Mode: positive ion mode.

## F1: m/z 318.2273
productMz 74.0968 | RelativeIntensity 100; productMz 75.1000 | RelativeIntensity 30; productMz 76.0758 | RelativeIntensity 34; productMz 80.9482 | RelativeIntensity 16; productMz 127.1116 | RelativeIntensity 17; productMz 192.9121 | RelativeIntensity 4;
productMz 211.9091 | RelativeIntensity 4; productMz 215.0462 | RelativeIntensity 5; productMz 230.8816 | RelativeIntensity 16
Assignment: Best ion formula, uncertain: C16H32NO5+. Another ion of the same compound would help confirm this. Retention 3.0 min.
Peak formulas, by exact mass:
- 74.0968 C4H12N+
- 76.0758 C3H10NO+
- 127.1116 C8H15O+

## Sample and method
Source given for the study: environmental samples
Mass spectrometer: Q Exactive
Preparation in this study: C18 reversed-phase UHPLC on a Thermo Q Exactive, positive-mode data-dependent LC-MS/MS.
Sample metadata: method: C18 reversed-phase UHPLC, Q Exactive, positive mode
Title: EMP 500 Metabolomics
Tags: EMP500, Earth Microbiome Project, Metabolomics
